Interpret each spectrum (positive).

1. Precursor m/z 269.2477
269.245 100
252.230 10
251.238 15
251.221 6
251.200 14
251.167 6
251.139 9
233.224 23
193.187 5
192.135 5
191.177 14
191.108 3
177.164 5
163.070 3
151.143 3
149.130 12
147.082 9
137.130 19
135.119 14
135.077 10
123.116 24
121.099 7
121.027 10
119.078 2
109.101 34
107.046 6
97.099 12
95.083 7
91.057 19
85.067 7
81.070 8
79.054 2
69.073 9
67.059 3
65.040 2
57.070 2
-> Ion formula C17H33O2+; adduct and structure open. RT 1.0 min.

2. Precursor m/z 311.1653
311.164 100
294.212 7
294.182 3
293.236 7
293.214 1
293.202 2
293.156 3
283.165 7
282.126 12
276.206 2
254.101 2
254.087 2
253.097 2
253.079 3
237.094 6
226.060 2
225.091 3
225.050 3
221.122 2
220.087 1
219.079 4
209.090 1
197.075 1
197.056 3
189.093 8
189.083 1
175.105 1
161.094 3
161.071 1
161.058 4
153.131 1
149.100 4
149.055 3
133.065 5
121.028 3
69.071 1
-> Tentative composition C20H23O3+. This scan alone may not settle the call. RT 1.0 min.

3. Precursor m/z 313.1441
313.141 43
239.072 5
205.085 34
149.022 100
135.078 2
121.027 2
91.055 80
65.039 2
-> [M+H]+ of C19H20O4; probably Benzyl butyl phthalate, CCCCOC(=O)c1ccccc1C(=O)OCc1ccccc1 or a near isomer. Likely class: Benzene and substituted derivatives. Estimated probability 0.72. RT 1.0 min.
Structure candidates for C19H20O4 [M+H]+, most likely first: Benzyl butyl phthalate, CCCCOC(=O)c1ccccc1C(=O)OCc1ccccc1: 72%; none of these: 28%
Annotated peaks: 313.141 C19H21O4+ (precursor); 205.085 C12H13O3+ (loss of C7H8O); 91.055 C7H7+

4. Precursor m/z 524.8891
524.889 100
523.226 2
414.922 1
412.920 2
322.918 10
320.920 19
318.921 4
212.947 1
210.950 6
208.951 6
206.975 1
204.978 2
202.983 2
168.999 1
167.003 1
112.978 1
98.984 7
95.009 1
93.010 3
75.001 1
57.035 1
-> Likely inorganic or metal-containing ion. Estimated probability 0.80. RT 1.0 min.

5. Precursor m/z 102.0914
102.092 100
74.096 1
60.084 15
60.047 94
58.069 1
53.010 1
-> Tentative composition C5H12NO+. RT 1.1 min.

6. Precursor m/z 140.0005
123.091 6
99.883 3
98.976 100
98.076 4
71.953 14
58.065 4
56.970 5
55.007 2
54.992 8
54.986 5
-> Likely inorganic or metal-containing ion. Estimated probability 0.80. RT 1.1 min.

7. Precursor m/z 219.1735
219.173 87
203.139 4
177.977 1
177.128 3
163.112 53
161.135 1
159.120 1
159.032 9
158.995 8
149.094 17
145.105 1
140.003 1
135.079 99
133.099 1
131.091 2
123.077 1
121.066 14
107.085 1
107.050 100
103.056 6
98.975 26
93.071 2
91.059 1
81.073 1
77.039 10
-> Mass differences fit C4H8 to 163.112. By mass alone: 107.050 C7H7O+, 77.039 C6H5+. No confident formula. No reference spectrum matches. RT 1.1 min.

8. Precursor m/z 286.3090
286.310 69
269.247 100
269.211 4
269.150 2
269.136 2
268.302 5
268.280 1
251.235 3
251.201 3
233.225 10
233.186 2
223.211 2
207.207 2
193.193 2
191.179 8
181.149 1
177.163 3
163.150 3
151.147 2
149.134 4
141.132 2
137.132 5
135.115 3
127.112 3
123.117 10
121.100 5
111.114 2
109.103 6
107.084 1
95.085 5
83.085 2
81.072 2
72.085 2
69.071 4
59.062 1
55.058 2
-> No confident formula. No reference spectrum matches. RT 1.1 min.

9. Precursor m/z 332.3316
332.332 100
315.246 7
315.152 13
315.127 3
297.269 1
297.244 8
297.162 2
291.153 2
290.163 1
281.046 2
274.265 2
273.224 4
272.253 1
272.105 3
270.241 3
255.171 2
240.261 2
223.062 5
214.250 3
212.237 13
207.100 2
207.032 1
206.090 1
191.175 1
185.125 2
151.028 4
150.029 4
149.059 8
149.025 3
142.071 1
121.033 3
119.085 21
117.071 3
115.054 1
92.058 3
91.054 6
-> Tentatively dodecyl-[(4-ethylphenyl)methyl]-dimethylazanium, CCCCCCCCCCCC[N+](C)(C)Cc1ccc(CC)cc1 or a related isomer (C23H42N, [M]+). RT 1.1 min.

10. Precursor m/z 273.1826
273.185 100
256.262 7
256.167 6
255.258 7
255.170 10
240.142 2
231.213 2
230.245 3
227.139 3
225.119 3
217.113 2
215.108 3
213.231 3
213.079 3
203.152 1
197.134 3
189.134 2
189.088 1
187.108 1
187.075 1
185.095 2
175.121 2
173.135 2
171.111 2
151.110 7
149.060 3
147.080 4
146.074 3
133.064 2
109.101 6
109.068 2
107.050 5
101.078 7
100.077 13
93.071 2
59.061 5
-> By mass alone: 109.101 C8H13+, 107.050 C7H7O+, 93.071 C7H9+. No confident formula. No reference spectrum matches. RT 1.1 min.

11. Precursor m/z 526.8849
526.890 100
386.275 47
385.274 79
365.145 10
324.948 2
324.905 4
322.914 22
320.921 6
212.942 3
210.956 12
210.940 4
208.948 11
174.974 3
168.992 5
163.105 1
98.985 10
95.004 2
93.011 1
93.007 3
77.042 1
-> Likely inorganic or metal-containing ion. This scan alone may not settle the call. Estimated probability 0.72. RT 1.1 min.

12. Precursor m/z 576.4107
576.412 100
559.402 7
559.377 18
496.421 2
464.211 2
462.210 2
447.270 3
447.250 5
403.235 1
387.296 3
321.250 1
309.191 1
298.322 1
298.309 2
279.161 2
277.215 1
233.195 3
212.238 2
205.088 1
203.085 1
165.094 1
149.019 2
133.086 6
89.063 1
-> Ion formula C30H58NO9+; adduct and structure open. This scan alone may not settle the call. RT 1.2 min.

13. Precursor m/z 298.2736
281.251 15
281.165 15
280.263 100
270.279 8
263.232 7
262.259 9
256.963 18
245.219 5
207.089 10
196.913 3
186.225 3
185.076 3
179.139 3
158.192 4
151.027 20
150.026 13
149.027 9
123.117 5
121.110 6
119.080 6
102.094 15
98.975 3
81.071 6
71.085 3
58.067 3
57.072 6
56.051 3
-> Ion formula C18H36NO2+; adduct and structure open. This scan alone may not settle the call. RT 1.2 min.

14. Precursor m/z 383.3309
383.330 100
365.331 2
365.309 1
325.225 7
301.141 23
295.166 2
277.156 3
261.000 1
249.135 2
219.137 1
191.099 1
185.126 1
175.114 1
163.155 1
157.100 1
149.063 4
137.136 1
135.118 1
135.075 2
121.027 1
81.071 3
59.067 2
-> By mass alone: 157.100 C12H13+, 81.071 C6H9+. No confident formula. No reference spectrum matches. RT 1.2 min.

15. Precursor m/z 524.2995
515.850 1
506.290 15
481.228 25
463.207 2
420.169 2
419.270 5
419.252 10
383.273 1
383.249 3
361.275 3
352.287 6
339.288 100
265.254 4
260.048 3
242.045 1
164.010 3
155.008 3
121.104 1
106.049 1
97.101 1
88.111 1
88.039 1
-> Tentatively the lipid LPS 18:1 (C24H46NO9P, [M+H]+). Estimated probability 0.51. RT 1.3 min.
Annotated peaks: 506.290 C24H45NO8P+ (loss of H2O); 339.288 C21H39O3+ (loss of C3H8NO6P); 265.254 C18H33O+

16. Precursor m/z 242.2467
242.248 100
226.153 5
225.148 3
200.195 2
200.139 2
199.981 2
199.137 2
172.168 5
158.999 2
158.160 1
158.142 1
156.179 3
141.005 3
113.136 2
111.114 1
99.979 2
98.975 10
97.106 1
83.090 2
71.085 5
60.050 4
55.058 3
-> Tentative composition C15H32NO+. This scan alone may not settle the call. RT 1.4 min.

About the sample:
Sample origin: Mus musculus
Study design: Male C57BL6 mice were fed control or high-fat diet, some given streptozotocin, and some switched back from high-fat to control chow (diet reversal). Plasma, sciatic nerve and dorsal root ganglia were collected at 16 or 24 weeks of age to study effects on neuropathy by lipidomics.
Time: 16 weeks of age
Material: dorsal root ganglia
Strain: C57BL/6
Treatment: high-fat diet
Data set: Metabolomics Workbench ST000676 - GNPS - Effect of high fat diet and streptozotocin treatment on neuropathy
